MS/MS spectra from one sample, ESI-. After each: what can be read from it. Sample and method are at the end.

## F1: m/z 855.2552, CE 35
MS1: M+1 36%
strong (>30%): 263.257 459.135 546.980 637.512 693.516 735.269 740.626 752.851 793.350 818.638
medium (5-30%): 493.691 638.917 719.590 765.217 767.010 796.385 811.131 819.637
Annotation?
Best ion formula, uncertain: C38H47O22-. A better scan would help confirm this. Much of the strong signal is not assigned to this ion. Retention 49.4 min.

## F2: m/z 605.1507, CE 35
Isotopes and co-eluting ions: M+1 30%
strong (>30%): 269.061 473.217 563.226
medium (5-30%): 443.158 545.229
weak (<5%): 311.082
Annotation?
Ion formula C28H29O15-; adduct and structure open. A better scan would help confirm this. Much of the strong signal is not assigned to this ion. Retention 49.6 min.

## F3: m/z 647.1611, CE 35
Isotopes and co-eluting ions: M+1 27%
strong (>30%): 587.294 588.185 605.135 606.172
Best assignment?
Ion formula C30H31O16-; adduct and structure open. A better scan would help confirm this. Much of the strong signal is not assigned to this ion. Retention 49.8 min.

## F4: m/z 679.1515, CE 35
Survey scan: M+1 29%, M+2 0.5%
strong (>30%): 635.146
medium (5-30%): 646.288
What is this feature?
Best ion formula, uncertain: C30H31O18-. A better scan would help confirm this. Much of the strong signal is not assigned to this ion. Retention 49.9 min.

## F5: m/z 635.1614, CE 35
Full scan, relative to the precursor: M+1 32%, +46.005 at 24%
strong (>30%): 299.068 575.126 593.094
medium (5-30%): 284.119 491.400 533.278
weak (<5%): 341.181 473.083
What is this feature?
Best ion formula, uncertain: C29H31O16-. A better scan would help confirm this. Much of the strong signal is not assigned to this ion. Retention 49.9 min.

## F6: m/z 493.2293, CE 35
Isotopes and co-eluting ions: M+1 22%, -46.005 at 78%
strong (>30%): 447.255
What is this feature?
Best ion formula, uncertain: C22H37O12-. A better scan would help confirm this. Much of the strong signal is not assigned to this ion. Retention 50.0 min.

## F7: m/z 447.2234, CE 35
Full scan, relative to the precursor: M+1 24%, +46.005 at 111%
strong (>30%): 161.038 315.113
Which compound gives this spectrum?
Best ion formula, uncertain: C21H35O10-. This ion alone may not settle the call. Much of the strong signal is not assigned to this ion. Retention 50.0 min.

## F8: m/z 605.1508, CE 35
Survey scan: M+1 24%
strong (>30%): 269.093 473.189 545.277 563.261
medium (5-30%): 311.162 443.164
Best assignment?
Best ion formula, uncertain: C28H29O15-. A better scan would help confirm this. Much of the strong signal is not assigned to this ion. Retention 50.1 min.

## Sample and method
Listed for the study as a whole: Petroselinum crispum, blank sample
Acquired on: LTQ-FT (Thermo Fisher Scientific)
Sample: tissue: shoot; treatment: greenhouse grown; organism: Petroselinum crispum; cultivar: Paramount
Data set: LC-MS analysis of parsley
